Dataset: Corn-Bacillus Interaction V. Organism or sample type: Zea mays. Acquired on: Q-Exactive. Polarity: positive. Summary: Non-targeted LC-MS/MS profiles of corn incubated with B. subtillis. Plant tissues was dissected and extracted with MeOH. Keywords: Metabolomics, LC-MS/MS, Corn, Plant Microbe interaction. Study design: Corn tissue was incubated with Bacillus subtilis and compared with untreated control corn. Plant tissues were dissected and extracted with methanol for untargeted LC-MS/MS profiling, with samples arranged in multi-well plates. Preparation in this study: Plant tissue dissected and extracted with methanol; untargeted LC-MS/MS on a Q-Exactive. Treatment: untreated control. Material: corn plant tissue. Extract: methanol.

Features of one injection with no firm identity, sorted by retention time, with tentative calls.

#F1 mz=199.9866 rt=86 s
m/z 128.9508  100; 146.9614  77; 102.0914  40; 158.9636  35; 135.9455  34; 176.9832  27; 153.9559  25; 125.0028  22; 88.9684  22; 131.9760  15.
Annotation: Likely inorganic or metal-containing ion.

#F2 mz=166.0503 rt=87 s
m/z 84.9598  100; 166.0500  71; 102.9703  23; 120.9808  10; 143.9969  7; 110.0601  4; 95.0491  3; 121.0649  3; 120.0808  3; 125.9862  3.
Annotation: Probably not a sample metabolite as such: calcium adduct ion, CaC2H12N3O3+.

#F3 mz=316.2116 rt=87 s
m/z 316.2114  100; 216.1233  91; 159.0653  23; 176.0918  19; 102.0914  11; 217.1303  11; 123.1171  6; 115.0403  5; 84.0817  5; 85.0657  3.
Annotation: Peaks explained: 216.1233 C10H18NO4+, 176.0918 C7H14NO4+, 159.0653 C7H11O4+, 123.1171 C9H15+, 102.0914 C5H12NO+, 84.0817 C5H10N+. Tentatively COC(=O)CCC(=O)OCCN1C(C)(C)CC(O)CC1(C)C (C16H29NO5, [M+H]+).
Candidates for C16H29NO5 [M+H]+, with the chance of each: COC(=O)CCC(=O)OCCN1C(C)(C)CC(O)CC1(C)C, p=0.66; C=C(CC(=O)OC)OOCCN1C(C)(C)CC(O)CC1(C)C, p=0.06; COC(=O)CCC(=O)OCCN1C(C)(C)CCC(O)C1(C)C, p=0.03; something else, p=0.25

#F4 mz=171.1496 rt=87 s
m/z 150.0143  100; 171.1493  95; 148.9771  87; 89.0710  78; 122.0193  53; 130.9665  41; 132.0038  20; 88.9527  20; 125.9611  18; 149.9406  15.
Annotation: Tentative composition C9H19N2O+. This scan alone may not settle the call. Much of the strong signal is not assigned to this ion.

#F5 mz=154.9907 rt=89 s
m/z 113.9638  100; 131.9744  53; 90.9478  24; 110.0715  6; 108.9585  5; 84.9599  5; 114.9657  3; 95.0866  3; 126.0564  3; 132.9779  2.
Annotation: Likely inorganic or metal-containing ion.

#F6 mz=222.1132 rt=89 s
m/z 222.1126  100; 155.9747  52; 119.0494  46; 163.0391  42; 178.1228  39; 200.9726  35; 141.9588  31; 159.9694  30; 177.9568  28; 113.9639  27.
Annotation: Fragment formulas: 178.1228 C11H16NO+, 163.0391 C9H7O3+, 119.0494 C8H7O+. Ion formula C12H16NO3+; adduct and structure open.

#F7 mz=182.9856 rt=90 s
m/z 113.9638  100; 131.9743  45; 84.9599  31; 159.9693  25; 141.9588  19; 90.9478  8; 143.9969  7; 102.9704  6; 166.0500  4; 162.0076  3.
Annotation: Likely inorganic or metal-containing ion.

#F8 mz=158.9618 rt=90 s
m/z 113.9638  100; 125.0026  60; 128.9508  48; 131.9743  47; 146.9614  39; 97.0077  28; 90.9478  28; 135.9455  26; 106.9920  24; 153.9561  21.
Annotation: Likely inorganic or metal-containing ion.

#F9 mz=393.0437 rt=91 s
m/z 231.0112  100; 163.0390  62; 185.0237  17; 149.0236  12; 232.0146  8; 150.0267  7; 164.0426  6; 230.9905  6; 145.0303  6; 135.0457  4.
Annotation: Main product ions: 231.0112 C6H8NaO8+, 163.0390 C9H7O3+, 149.0236 C8H5O3+. Tentatively 2-O-Caffeoylhydroxycitric acid, O=C(O)CC(O)(C(=O)O)C(OC(=O)C=Cc1ccc(O)c(O)c1)C(=O)O (C15H14O11, [M+Na]+).
Candidates for C15H14O11 [M+Na]+, with the chance of each: 2-O-Caffeoylhydroxycitric acid, O=C(O)CC(O)(C(=O)O)C(OC(=O)C=Cc1ccc(O)c(O)c1)C(=O)O, p=0.59; something else, p=0.41

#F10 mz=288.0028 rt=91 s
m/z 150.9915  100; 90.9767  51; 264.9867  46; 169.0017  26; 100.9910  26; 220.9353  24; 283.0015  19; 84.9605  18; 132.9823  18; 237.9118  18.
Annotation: Probably not a sample metabolite as such: calcium adduct ion, CaC9H9N2O5Na+.

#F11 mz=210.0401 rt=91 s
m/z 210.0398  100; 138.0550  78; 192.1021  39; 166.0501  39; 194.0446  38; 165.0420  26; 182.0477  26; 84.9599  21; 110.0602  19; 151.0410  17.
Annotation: Ion formula C9H8NO5+; adduct and structure open. This scan alone may not settle the call.

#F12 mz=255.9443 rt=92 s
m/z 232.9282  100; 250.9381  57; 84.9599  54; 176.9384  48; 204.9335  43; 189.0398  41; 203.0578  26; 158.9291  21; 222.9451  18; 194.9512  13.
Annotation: Likely inorganic or metal-containing ion.

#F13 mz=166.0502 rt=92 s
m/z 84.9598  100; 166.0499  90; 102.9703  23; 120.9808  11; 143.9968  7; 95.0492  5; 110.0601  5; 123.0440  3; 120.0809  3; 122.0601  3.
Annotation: Probably not a sample metabolite as such: calcium adduct ion, CaC2H12N3O3+.

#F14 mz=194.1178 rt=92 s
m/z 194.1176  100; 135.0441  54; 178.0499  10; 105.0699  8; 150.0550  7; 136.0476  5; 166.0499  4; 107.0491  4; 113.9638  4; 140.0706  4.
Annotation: Ion C11H16NO2+, likely [M+H]+ of C11H15NO2; structure open.

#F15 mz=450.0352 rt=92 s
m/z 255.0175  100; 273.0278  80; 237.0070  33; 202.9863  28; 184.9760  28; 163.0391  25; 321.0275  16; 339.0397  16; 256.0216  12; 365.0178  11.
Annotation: Ranked ion formulas (unconfirmed): C17H18Cl2NO9+, score 0.09.

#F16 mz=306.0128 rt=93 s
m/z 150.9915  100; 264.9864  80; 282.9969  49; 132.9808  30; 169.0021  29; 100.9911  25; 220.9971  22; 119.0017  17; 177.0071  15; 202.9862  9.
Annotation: Probably not a sample metabolite as such: iron adduct ion, FeC6H15N2O7Na+.

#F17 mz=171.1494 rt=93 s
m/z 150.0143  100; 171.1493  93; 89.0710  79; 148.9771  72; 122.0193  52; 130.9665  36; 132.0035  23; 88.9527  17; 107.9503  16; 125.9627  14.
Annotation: Tentative composition C9H19N2O+. May be an in-source fragment. Much of the strong signal is not assigned to this ion.

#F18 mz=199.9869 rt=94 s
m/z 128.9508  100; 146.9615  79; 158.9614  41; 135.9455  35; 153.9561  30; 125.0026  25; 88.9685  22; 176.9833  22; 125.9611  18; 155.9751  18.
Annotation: Likely inorganic or metal-containing ion.

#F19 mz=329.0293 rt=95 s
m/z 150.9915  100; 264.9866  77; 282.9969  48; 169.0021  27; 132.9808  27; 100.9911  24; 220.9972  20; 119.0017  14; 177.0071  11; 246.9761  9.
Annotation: Probably not a sample metabolite as such: calcium adduct ion, CaC10H13N2O8+.

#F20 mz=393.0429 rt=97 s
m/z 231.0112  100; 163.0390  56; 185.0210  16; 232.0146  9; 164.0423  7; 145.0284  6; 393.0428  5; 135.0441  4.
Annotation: Assigned ions: 231.0112 C6H8NaO8+, 185.0210 C9H6NaO3+, 163.0390 C9H7O3+, 145.0284 C9H5O2+. Tentatively 2-O-Caffeoylhydroxycitric acid, O=C(O)CC(O)(C(=O)O)C(OC(=O)C=Cc1ccc(O)c(O)c1)C(=O)O (C15H14O11, [M+Na]+).
Candidates for C15H14O11 [M+Na]+, with the chance of each: 2-O-Caffeoylhydroxycitric acid, O=C(O)CC(O)(C(=O)O)C(OC(=O)C=Cc1ccc(O)c(O)c1)C(=O)O, p=0.58; something else, p=0.42

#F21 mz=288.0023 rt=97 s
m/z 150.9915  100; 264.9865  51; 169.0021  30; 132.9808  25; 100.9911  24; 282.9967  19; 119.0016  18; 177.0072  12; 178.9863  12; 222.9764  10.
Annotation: Probably not a sample metabolite as such: calcium adduct ion, CaC9H9N2O5Na+.

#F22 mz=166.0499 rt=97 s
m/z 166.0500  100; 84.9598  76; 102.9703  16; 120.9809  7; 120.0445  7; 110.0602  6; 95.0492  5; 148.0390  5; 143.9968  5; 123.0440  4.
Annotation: Probably not a sample metabolite as such: calcium adduct ion, CaC2H12N3O3+.

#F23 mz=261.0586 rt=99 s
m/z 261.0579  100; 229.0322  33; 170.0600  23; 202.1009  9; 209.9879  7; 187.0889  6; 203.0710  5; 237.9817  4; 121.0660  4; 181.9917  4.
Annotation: Tentative composition C8H14NaO8+.

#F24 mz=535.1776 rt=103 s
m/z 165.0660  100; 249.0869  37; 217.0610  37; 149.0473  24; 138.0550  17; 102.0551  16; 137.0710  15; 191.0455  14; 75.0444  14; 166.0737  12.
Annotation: Low-mass fragments fit 102.0551 C4H8NO2+, 75.0444 C3H7O2+.

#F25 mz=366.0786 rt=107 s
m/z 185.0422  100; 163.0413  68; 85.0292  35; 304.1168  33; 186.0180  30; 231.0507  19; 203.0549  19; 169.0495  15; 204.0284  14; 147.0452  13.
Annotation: Ranked ion formulas (unconfirmed): C14H17NNaO9+, score 0.08. Low-mass fragments fit 85.0292 C4H5O2+.

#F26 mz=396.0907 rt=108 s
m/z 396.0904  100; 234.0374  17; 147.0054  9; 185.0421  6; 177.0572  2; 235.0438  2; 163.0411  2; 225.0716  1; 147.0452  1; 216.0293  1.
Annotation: Fragments: 234.0374 C9H9NNaO5+, 185.0421 C6H10NaO5+, 147.0054 C6H4NaO3+. [M+Na]+ of C15H19NO10; a weak lead is DIMBOA + O-Hex, COc1ccc2c(c1)OC(OC1OC(CO)C(O)C(O)C1O)C(=O)N2O or something close to it.
Candidates for C15H19NO10 [M+Na]+, with the chance of each: DIMBOA + O-Hex, COc1ccc2c(c1)OC(OC1OC(CO)C(O)C(O)C1O)C(=O)N2O, p=0.52; O=C1C(OC2OC(CO)C(O)C(O)C2O)Oc2cc(CO)ccc2N1O, p=0.05; COC(=O)CC(C=CC(=O)O)=C(C#N)OC1OC(CO)C(O)C(O)C1O, p=0.03; something else, p=0.40

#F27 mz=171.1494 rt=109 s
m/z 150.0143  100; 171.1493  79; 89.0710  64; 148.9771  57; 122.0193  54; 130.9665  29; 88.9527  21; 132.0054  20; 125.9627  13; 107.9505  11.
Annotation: Tentative composition C9H19N2O+. This spectrum alone may not be enough to confirm it. Much of the strong signal is not assigned to this ion.

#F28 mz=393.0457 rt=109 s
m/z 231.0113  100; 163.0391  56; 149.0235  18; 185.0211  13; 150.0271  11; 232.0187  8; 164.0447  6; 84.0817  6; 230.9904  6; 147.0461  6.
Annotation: Fragment formulas: 231.0113 C6H8NaO8+, 185.0211 C9H6NaO3+, 163.0391 C9H7O3+, 149.0235 C8H5O3+. Tentatively 2-O-Caffeoylhydroxycitric acid, O=C(O)CC(O)(C(=O)O)C(OC(=O)C=Cc1ccc(O)c(O)c1)C(=O)O (C15H14O11, [M+Na]+).
Candidates for C15H14O11 [M+Na]+, with the chance of each: 2-O-Caffeoylhydroxycitric acid, O=C(O)CC(O)(C(=O)O)C(OC(=O)C=Cc1ccc(O)c(O)c1)C(=O)O, p=0.58; something else, p=0.42

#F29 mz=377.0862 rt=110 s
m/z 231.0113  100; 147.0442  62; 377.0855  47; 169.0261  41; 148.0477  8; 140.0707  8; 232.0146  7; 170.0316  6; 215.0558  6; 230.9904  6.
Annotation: Assigned ions: 231.0113 C6H8NaO8+, 215.0558 C9H11O6+, 169.0261 C9H6NaO2+, 147.0442 C9H7O2+. Tentatively Chlorogenic Acid, O=C(C=Cc1ccc(O)c(O)c1)OC1CC(O)(C(=O)O)CC(O)C1O (C16H18O9, [M+Na]+). Class: Organooxygen compounds.
Candidates for C16H18O9 [M+Na]+, with the chance of each: Chlorogenic Acid, O=C(C=Cc1ccc(O)c(O)c1)OC1CC(O)(C(=O)O)CC(O)C1O, p=0.60; Cryptochlorogenic acid, O=C(C=Cc1ccc(O)c(O)c1)OC1C(O)CC(O)(C(=O)O)CC1O, p=0.09; 1-Caffeoylquinic acid, O=C(C=Cc1ccc(O)c(O)c1)OC1(C(=O)O)CC(O)C(O)C(O)C1, p=0.03; something else, p=0.28

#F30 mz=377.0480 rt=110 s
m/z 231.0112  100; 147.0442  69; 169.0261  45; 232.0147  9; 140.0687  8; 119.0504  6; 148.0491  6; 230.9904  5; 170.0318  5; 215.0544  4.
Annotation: Peaks explained: 231.0112 C6H8NaO8+, 169.0261 C9H6NaO2+, 147.0442 C9H7O2+. Tentatively O=C(O)CC(O)(C(=O)O)C(OC(=O)C=Cc1ccc(O)cc1)C(=O)O (C15H14O10, [M+Na]+).
Candidates for C15H14O10 [M+Na]+, with the chance of each: O=C(O)CC(O)(C(=O)O)C(OC(=O)C=Cc1ccc(O)cc1)C(=O)O, p=0.61; something else, p=0.39
